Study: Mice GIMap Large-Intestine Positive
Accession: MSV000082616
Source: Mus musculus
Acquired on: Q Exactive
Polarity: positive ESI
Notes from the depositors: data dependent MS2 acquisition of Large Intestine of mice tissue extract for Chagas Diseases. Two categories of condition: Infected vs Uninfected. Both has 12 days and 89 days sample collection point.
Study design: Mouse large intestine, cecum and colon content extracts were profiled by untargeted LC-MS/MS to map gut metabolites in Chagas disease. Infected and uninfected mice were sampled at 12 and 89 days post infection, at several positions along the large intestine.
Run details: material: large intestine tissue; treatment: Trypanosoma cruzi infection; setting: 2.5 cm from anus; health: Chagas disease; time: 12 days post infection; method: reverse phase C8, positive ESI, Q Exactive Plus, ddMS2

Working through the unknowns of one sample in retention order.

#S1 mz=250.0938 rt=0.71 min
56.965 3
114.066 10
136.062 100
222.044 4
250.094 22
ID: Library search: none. Tentative formulas, best first: C10H12N5O3+ (81% of fragment height). The first would be C10H11N5O3 as [M+H]+. Under C10H12N5O3+: peaks explained: 136.062 C5H6N5+, 114.066 C4H8N3O+.

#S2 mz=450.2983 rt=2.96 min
55.055 13 C4H7+
60.081 14 C3H10N+
67.054 18 C5H7+
69.070 13 C5H9+
79.054 7 C6H7+
81.070 21 C6H9+
84.081 11 C5H10N+
85.028 100 C4H5O2+
95.086 18 C7H11+
109.101 8 C8H13+
278.284 45 C19H36N+
296.295 30 C19H38NO+
432.286 25 C22H43NO5P+ loss of H2O
450.297 46 C22H45NO6P+ (precursor)
ID: Ion formula probably C22H45NO6P+. Another ion of the same compound would help confirm this.

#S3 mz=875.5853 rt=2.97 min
69.070 4 C5H9+
84.081 15 C5H10N+
98.984 6 H4O4P+
155.010 6 C3H8O5P+
266.284 72 C18H36N+
284.295 30 C18H38NO+
364.261 5 C18H39NO4P+
395.255 3
420.287 19 C21H43NO5P+
438.298 100 C21H45NO6P+
ID: Ion formula probably C42H89N2O12P2+.

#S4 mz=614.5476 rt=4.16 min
57.034 8 C3H5O+
57.070 21 C4H9+
60.045 3 C2H6NO+
69.070 2 C5H9+
71.086 11 C5H11+
77.952 1
81.070 2 C6H9+
85.101 7 C6H13+
242.018 1
292.713 2
319.811 2
359.140 1
596.587 2
614.548 100 C38H73NNaO3+ (precursor)
ID: Likely the lipid Cer 38:2;O2 (C38H73NO3, [M+Na]+). Another ion of the same compound would help confirm this.

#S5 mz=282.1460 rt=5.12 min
55.054 16 C4H7+
57.070 23 C4H9+
67.054 19 C5H7+
69.070 24 C5H9+
71.086 14 C5H11+
81.070 12 C6H9+
83.085 17 C6H11+
95.060 12 C5H7N2+
97.101 14
112.917 12
134.096 100 C9H12N+
161.082 11 C8H9N4+
236.003 43
282.147 81 C14H16N7+ (precursor)
ID: Ion formula probably C14H16N7+. Another ion of the same compound would help confirm this.

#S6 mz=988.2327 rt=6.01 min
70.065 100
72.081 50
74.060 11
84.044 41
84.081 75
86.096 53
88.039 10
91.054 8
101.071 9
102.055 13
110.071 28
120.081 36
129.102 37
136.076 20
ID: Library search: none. Formula: undetermined. Low-mass fragments fit 136.076 C8H10NO+, 129.102 C6H13N2O+, 120.081 C8H10N+, 110.071 C5H8N3+, 102.055 C4H8NO2+, 101.071 C4H9N2O+, 91.054 C7H7+, 88.039 C3H6NO2+, 86.096 C5H12N+, 84.081 C5H10N+, 84.044 C4H6NO+, 74.060 C3H8NO+, 72.081 C4H10N+, 70.065 C4H8N+. Often a marker: 136.076 (tyrosine immonium), 120.081 (phenylalanine immonium), 110.071 (histidine immonium); isomers are possible.
